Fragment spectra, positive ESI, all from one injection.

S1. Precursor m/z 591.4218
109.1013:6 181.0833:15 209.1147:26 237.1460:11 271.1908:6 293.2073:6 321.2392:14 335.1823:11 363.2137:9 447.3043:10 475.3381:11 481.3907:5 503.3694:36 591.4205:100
By mass alone: 109.1013 C8H13+. No confident formula. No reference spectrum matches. Elutes at 8.2 min.

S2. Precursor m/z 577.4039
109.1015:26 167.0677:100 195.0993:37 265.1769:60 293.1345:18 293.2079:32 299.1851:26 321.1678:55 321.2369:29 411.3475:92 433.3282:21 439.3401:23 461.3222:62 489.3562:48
By mass alone: 109.1015 C8H13+. No confident formula. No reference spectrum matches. Elutes at 8.2 min.

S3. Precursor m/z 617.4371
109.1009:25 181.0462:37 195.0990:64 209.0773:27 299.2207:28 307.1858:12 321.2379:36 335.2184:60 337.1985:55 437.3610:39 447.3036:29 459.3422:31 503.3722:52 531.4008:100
By mass alone: 109.1009 C8H13+. No confident formula. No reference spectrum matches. Elutes at 8.2 min.

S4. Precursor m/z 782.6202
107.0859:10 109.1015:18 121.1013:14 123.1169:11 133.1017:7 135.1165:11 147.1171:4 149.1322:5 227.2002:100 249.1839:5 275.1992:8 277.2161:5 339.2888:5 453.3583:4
By mass alone: 135.1165 C10H15+, 133.1017 C10H13+, 123.1169 C9H15+, 109.1015 C8H13+, 107.0859 C8H11+. No confident formula. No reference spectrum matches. Elutes at 8.3 min.

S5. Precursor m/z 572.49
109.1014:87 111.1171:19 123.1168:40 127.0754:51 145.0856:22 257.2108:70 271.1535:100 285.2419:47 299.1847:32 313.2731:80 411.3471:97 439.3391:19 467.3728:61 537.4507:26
By mass alone: 145.0856 C7H13O3+, 127.0754 C7H11O2+, 123.1168 C9H15+, 111.1171 C8H15+, 109.1014 C8H13+. No confident formula. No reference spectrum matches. Elutes at 8.3 min.

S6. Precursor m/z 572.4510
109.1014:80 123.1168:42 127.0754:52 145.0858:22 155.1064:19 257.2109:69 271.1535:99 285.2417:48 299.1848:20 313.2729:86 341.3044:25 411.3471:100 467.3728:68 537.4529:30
By mass alone: 155.1064 C9H15O2+, 145.0858 C7H13O3+, 127.0754 C7H11O2+, 123.1168 C9H15+, 109.1014 C8H13+. No confident formula. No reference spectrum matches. Elutes at 8.3 min.

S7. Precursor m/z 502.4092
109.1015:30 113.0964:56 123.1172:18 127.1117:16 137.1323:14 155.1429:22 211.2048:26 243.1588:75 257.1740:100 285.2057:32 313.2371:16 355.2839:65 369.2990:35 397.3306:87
By mass alone: 155.1429 C10H19O+, 137.1323 C10H17+, 127.1117 C8H15O+, 123.1172 C9H15+, 113.0964 C7H13O+, 109.1015 C8H13+. No confident formula. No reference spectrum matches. Elutes at 8.3 min.

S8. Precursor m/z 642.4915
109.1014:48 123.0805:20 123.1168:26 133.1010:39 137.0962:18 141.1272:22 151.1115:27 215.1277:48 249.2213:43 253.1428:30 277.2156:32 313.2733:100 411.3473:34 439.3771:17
By mass alone: 151.1115 C10H15O+, 141.1272 C9H17O+, 137.0962 C9H13O+, 133.1010 C10H13+, 123.1168 C9H15+, 123.0805 C8H11O+, 109.1014 C8H13+. No confident formula. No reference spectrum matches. Elutes at 8.3 min.

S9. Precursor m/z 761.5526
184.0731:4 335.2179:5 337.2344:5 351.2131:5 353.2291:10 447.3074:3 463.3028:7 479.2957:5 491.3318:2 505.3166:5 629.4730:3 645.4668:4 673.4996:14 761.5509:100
No confident formula. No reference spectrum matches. Elutes at 8.3 min.

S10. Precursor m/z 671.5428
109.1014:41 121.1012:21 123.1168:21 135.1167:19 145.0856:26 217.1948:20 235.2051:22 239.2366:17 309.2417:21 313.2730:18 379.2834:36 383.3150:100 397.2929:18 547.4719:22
By mass alone: 145.0856 C7H13O3+, 135.1167 C10H15+, 123.1168 C9H15+, 109.1014 C8H13+. No confident formula. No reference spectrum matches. Elutes at 8.3 min.

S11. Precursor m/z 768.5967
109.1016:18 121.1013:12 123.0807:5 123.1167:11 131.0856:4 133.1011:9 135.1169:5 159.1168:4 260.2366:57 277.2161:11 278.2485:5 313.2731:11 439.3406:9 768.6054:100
By mass alone: 159.1168 C12H15+, 135.1169 C10H15+, 133.1011 C10H13+, 131.0856 C10H11+, 123.1167 C9H15+, 123.0807 C8H11O+, 109.1016 C8H13+. No confident formula. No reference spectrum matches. Elutes at 8.3 min.

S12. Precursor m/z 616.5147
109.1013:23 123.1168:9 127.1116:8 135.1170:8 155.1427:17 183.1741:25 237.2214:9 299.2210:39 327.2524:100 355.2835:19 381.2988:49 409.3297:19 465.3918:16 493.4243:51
By mass alone: 155.1427 C10H19O+, 135.1170 C10H15+, 127.1116 C8H15O+, 123.1168 C9H15+, 109.1013 C8H13+. No confident formula. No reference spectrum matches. Elutes at 8.3 min.

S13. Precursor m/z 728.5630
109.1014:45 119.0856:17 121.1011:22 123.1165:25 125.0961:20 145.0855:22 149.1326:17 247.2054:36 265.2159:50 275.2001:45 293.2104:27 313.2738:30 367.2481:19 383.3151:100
By mass alone: 149.1326 C11H17+, 145.0855 C7H13O3+, 125.0961 C8H13O+, 123.1165 C9H15+, 119.0856 C9H11+, 109.1014 C8H13+. No confident formula. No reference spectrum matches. Elutes at 8.3 min.

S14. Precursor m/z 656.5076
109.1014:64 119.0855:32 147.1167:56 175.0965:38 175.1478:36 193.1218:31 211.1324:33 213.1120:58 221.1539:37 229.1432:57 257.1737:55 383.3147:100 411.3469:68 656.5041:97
By mass alone: 147.1167 C11H15+, 119.0855 C9H11+, 109.1014 C8H13+. No confident formula. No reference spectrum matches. Elutes at 8.3 min.

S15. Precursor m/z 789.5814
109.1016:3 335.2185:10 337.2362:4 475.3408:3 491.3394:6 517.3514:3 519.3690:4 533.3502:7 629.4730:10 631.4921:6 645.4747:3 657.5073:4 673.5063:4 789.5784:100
By mass alone: 109.1016 C8H13+. No confident formula. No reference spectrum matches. Elutes at 8.4 min.

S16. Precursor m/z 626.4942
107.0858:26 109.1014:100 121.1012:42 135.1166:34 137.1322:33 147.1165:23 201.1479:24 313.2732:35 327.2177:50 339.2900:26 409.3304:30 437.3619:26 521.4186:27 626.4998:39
By mass alone: 147.1165 C11H15+, 137.1322 C10H17+, 135.1166 C10H15+, 109.1014 C8H13+, 107.0858 C8H11+. No confident formula. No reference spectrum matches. Elutes at 8.4 min.

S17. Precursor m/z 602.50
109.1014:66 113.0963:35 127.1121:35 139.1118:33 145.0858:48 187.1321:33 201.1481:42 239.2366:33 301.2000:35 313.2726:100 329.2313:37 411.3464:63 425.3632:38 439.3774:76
By mass alone: 145.0858 C7H13O3+, 139.1118 C9H15O+, 127.1121 C8H15O+, 113.0963 C7H13O+, 109.1014 C8H13+. No confident formula. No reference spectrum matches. Elutes at 8.4 min.

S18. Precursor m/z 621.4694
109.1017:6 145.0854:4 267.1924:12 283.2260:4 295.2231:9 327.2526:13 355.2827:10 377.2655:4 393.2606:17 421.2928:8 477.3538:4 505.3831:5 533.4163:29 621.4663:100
By mass alone: 145.0854 C7H13O3+. No confident formula. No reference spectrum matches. Elutes at 8.4 min.

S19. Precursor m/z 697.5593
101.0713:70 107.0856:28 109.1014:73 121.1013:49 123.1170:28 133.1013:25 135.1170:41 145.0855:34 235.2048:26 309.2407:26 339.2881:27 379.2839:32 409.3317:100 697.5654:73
By mass alone: 145.0855 C7H13O3+, 135.1170 C10H15+, 133.1013 C10H13+, 123.1170 C9H15+, 109.1014 C8H13+, 107.0856 C8H11+, 101.0713 C4H9N2O+. No confident formula. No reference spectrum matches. Elutes at 8.4 min.

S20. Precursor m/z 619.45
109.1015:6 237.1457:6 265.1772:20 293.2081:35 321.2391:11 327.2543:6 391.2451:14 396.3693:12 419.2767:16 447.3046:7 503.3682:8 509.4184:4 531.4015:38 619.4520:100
By mass alone: 109.1015 C8H13+. No confident formula. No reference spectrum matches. Elutes at 8.4 min.

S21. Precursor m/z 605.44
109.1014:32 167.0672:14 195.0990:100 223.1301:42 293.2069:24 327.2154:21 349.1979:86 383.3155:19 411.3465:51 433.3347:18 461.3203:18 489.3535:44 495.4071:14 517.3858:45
By mass alone: 109.1014 C8H13+. No confident formula. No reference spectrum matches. Elutes at 8.4 min.

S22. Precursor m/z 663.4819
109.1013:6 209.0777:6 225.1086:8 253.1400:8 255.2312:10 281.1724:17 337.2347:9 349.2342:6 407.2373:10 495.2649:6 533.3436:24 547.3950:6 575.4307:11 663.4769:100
By mass alone: 109.1013 C8H13+. No confident formula. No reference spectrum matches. Elutes at 8.4 min.

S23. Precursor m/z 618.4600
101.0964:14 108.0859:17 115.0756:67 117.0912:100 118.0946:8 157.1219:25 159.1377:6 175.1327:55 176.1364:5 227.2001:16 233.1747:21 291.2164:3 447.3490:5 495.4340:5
By mass alone: 159.1377 C9H19O2+, 157.1219 C9H17O2+, 117.0912 C6H13O2+, 115.0756 C6H11O2+, 101.0964 C6H13O+. No confident formula. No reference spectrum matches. Elutes at 8.4 min.

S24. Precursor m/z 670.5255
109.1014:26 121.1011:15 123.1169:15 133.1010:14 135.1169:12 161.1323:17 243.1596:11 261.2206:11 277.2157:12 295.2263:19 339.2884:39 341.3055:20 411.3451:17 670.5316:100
By mass alone: 161.1323 C12H17+, 135.1169 C10H15+, 133.1010 C10H13+, 123.1169 C9H15+, 109.1014 C8H13+. No confident formula. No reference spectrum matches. Elutes at 8.5 min.

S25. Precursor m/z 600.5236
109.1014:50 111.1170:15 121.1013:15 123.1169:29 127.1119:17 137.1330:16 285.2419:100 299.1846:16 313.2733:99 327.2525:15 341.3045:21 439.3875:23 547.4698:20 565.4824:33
By mass alone: 137.1330 C10H17+, 127.1119 C8H15O+, 123.1169 C9H15+, 111.1170 C8H15+, 109.1014 C8H13+. No confident formula. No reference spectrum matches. Elutes at 8.5 min.

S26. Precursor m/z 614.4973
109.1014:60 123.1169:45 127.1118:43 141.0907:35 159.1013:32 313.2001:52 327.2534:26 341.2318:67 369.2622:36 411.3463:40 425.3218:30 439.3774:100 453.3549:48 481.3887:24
By mass alone: 159.1013 C8H15O3+, 141.0907 C8H13O2+, 127.1118 C8H15O+, 123.1169 C9H15+, 109.1014 C8H13+. No confident formula. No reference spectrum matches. Elutes at 8.5 min.

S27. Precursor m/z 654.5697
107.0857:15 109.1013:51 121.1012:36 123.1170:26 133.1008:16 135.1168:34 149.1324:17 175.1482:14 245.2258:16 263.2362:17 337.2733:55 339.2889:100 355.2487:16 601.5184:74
By mass alone: 149.1324 C11H17+, 135.1168 C10H15+, 133.1008 C10H13+, 123.1170 C9H15+, 109.1013 C8H13+, 107.0857 C8H11+. No confident formula. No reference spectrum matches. Elutes at 8.5 min.

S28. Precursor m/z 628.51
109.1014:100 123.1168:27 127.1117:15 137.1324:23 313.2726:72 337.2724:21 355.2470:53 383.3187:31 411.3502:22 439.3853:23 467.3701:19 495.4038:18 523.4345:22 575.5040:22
By mass alone: 137.1324 C10H17+, 127.1117 C8H15O+, 123.1168 C9H15+, 109.1014 C8H13+. No confident formula. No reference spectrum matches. Elutes at 8.6 min.

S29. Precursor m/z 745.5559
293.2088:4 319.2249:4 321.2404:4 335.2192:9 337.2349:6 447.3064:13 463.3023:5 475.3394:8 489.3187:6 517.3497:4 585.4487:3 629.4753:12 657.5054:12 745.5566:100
No confident formula. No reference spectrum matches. Elutes at 8.6 min.

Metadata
Listed for the study as a whole: Homo sapiens, Felis catus
Acquired on: qExactive
Sample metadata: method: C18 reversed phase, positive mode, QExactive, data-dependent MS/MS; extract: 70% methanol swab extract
Dataset: Fermentation Festival Samples GNPS
